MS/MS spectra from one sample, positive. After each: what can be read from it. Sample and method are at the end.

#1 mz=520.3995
mz 479.3130 abund 15
mz 369.3152 abund 31 "C26H41O+"
mz 351.3053 abund 15
mz 315.2683 abund 22 "C22H35O+"
mz 297.2578 abund 100 "C22H33+"
mz 215.1796 abund 15 "C16H23+"
mz 205.1950 abund 15 "C15H25+"
mz 203.1799 abund 12 "C15H23+"
mz 201.1638 abund 14 "C15H21+"
mz 189.1638 abund 41 "C14H21+"
mz 187.1479 abund 16 "C14H19+"
mz 177.1638 abund 37 "C13H21+"
mz 173.1324 abund 14 "C13H17+"
mz 163.1479 abund 17 "C12H19+"
mz 161.1326 abund 13 "C12H17+"
mz 159.1169 abund 16 "C12H15+"
mz 147.1167 abund 11 "C11H15+"
mz 145.1011 abund 16 "C11H13+"
mz 133.1010 abund 16
mz 123.1168 abund 10 "C9H15+"
mz 121.1012 abund 20
mz 119.0856 abund 17 "C9H11+"
mz 109.1012 abund 20 "C8H13+"
mz 107.0855 abund 12 "C8H11+"
mz 99.0804 abund 20 "C6H11O+"
mz 95.0856 abund 25 "C7H11+"
mz 93.0700 abund 12 "C7H9+"
mz 81.0702 abund 9 "C6H9+"
Result: C31H54NO5+; most likely C31H50O5 as [M+NH4]+. No structure assigned. Confidence 0.80. Elutes at 9.0 min.

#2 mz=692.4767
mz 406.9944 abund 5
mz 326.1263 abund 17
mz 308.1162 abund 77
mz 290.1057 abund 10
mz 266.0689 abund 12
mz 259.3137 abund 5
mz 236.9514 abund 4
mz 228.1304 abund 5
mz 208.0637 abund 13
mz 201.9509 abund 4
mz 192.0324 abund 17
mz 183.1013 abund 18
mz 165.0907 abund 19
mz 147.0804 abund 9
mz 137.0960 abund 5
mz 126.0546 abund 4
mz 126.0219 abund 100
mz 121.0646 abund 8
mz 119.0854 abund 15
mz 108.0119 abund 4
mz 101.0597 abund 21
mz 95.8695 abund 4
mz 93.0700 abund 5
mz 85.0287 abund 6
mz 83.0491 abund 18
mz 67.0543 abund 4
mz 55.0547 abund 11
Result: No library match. Formula candidates: C36H70NO9S+ 0.73. Under C36H70NO9S+: peaks explained: 326.1263 C12H24NO7S+, 308.1162 C12H22NO6S+, 290.1057 C12H20NO5S+, 266.0689 C9H16NO6S+, 208.0637 C7H14NO4S+, 192.0324 C6H10NO4S+, 183.1013 C10H15O3+, 165.0907 C10H13O2+, 147.0804 C10H11O+, 137.0960 C9H13O+, 126.0546 C6H8NO2+, 126.0219 C2H8NO3S+, 121.0646 C8H9O+, 119.0854 C9H11+, 101.0597 C5H9O2+, 93.0700 C7H9+, 85.0287 C4H5O2+, 83.0491 C5H7O+, 67.0543 C5H7+, 55.0547 C4H7+. Elutes at 9.3 min.

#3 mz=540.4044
mz 540.4021 abund 21 "C34H54NO4+ precursor"
mz 480.3834 abund 100 "C32H50NO2+ loss of C2H4O2"
mz 462.3726 abund 26 "C32H48NO+ loss of C2H6O3"
mz 406.3126 abund 12
mz 393.2784 abund 24 "C27H37O2+"
mz 386.2842 abund 8
mz 376.9273 abund 6
mz 342.2430 abund 13 "C22H32NO2+"
mz 330.2416 abund 8 "C21H32NO2+"
mz 200.9534 abund 8
mz 126.9492 abund 6
mz 109.1012 abund 6 "C8H13+"
mz 95.0856 abund 14 "C7H11+"
mz 88.1121 abund 58 "C5H14N+"
mz 71.0859 abund 6 "C5H11+"
mz 64.0322 abund 5
Result: C34H54NO4+; most likely C34H53NO4 as [M+H]+. No structure assigned. Confidence 0.74. Elutes at 9.3 min.

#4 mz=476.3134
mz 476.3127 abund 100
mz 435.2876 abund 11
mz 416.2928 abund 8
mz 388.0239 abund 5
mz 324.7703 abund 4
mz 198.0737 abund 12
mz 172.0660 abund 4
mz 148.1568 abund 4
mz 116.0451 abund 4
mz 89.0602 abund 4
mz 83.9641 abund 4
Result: Tentative composition C29H43NNaO3+. This ion alone may not settle the call. Elutes at 8.8 min.

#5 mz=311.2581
mz 311.2581 abund 100 "C19H35O3+ precursor"
mz 237.2220 abund 8 "C16H29O+ loss of C3H6O2"
mz 219.2114 abund 9 "C16H27+ loss of C3H8O3"
mz 174.9928 abund 6
mz 149.1327 abund 10 "C11H17+"
mz 135.1168 abund 25 "C10H15+"
mz 123.1169 abund 12 "C9H15+"
mz 121.1011 abund 38
mz 111.1172 abund 8 "C8H15+"
mz 111.0803 abund 7 "C7H11O+"
mz 109.1013 abund 20 "C8H13+"
mz 107.0998 abund 5
mz 107.0857 abund 9 "C8H11+"
mz 97.1010 abund 27 "C7H13+"
mz 97.0648 abund 8 "C6H9O+"
mz 95.0857 abund 33 "C7H11+"
mz 93.0699 abund 16 "C7H9+"
mz 83.0857 abund 47 "C6H11+"
mz 81.0700 abund 46 "C6H9+"
mz 79.0543 abund 7 "C6H7+"
mz 71.0859 abund 11 "C5H11+"
mz 69.0703 abund 52 "C5H9+"
mz 67.0546 abund 29 "C5H7+"
mz 57.0703 abund 10 "C4H9+"
mz 57.0340 abund 29 "C3H5O+"
mz 55.0548 abund 33 "C4H7+"
Result: C19H35O3+; most likely C19H36O4 as [M+H-H2O]+. No structure assigned. Class: Glycerolipids. Confidence 0.89. Elutes at 10.1 min.

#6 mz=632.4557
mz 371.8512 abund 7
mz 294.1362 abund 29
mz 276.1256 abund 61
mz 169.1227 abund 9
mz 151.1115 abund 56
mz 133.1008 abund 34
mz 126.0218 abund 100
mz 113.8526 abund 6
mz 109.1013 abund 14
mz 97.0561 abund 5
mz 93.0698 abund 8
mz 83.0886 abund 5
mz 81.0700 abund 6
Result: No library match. Formula candidates: C34H66NO7S+ 0.80. If right, neutral C34H65NO7S, [M+H]+. Under C34H66NO7S+: fragments: 294.1362 C12H24NO5S+, 276.1256 C12H22NO4S+, 169.1227 C10H17O2+, 151.1115 C10H15O+, 126.0218 C2H8NO3S+, 109.1013 C8H13+, 93.0698 C7H9+, 81.0700 C6H9+. Elutes at 9.4 min.

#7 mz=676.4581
mz 500.3818 abund 5
mz 419.3678 abund 5 "C26H52NaS+"
mz 330.1393 abund 10
mz 316.1194 abund 12 "C12H23NNaO5S+"
mz 312.1241 abund 10
mz 312.0412 abund 5
mz 298.1082 abund 28
mz 200.9514 abund 5
mz 187.0935 abund 4
mz 148.0038 abund 100
mz 102.9007 abund 4
mz 91.8698 abund 5
mz 86.8689 abund 3
mz 53.8955 abund 3
mz 51.9939 abund 3
mz 51.0373 abund 3
Result: Tentative composition C37H67NNaO6S+. Confidence 0.52. Elutes at 9.1 min.

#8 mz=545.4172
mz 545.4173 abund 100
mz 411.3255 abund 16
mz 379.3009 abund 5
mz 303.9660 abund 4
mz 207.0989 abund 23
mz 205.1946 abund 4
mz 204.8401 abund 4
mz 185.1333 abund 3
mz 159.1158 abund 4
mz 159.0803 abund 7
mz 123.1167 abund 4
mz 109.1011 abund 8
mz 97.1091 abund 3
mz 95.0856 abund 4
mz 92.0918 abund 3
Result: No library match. No confident formula. Small ions: 123.1167 C9H15+, 109.1011 C8H13+, 95.0856 C7H11+. Elutes at 8.7 min.

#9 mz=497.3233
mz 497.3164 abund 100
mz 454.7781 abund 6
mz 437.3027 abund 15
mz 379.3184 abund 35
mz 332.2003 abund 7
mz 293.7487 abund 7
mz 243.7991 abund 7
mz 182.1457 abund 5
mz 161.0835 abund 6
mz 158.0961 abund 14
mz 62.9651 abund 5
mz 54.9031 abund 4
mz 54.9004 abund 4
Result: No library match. No confident formula. Precursor loses C2H4O2 to 437.3027. Small ions: 158.0961 C11H12N+. Elutes at 9.1 min.

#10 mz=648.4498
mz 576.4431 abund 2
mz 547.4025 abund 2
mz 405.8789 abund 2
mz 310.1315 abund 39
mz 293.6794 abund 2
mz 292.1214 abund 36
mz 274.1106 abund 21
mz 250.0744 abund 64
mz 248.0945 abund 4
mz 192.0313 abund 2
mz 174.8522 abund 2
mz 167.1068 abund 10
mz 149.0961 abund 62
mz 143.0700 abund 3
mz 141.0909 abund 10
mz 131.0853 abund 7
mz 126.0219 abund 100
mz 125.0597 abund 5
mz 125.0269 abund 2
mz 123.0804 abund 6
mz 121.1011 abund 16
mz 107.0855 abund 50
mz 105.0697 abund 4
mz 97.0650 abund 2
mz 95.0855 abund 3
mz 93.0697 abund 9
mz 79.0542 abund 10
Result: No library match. Formula candidates: C34H66NO8S+ 0.78. If right, neutral C34H65NO8S, [M+H]+. Under C34H66NO8S+: peaks explained: 310.1315 C12H24NO6S+, 292.1214 C12H22NO5S+, 274.1106 C12H20NO4S+, 250.0744 C9H16NO5S+, 167.1068 C10H15O2+, 149.0961 C10H13O+, 141.0909 C8H13O2+, 131.0853 C10H11+, 126.0219 C2H8NO3S+, 125.0597 C7H9O2+, 123.0804 C8H11O+, 107.0855 C8H11+, 93.0697 C7H9+, 79.0542 C6H7+. Elutes at 8.7 min.

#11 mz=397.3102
mz 397.3096 abund 100 "C27H41O2+ precursor"
mz 379.2997 abund 19 "C27H39O+ loss of H2O"
mz 205.1956 abund 17 "C15H25+"
mz 185.1321 abund 9 "C14H17+"
mz 177.1639 abund 15 "C13H21+"
mz 177.0909 abund 13 "C11H13O2+"
mz 173.1323 abund 12 "C13H17+"
mz 163.1480 abund 15 "C12H19+"
mz 159.1166 abund 12 "C12H15+"
mz 151.1486 abund 10 "C11H19+"
mz 149.1324 abund 12 "C11H17+"
mz 147.1169 abund 14 "C11H15+"
mz 137.1326 abund 16 "C10H17+"
mz 135.1166 abund 11 "C10H15+"
mz 133.1012 abund 16
mz 123.1168 abund 19 "C9H15+"
mz 121.1007 abund 13
mz 119.0855 abund 12 "C9H11+"
mz 109.1012 abund 31 "C8H13+"
mz 107.0855 abund 17 "C8H11+"
mz 95.0855 abund 39 "C7H11+"
mz 93.0701 abund 9 "C7H9+"
mz 83.0856 abund 20 "C6H11+"
mz 81.0701 abund 22 "C6H9+"
mz 77.0792 abund 10
mz 76.0759 abund 62
mz 69.0702 abund 11 "C5H9+"
mz 58.0656 abund 20
Result: Tentative composition C27H41O2+. Confidence 0.85. Elutes at 9.2 min.

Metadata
Source given for the study: environmental samples
Instrument: Q Exactive
Study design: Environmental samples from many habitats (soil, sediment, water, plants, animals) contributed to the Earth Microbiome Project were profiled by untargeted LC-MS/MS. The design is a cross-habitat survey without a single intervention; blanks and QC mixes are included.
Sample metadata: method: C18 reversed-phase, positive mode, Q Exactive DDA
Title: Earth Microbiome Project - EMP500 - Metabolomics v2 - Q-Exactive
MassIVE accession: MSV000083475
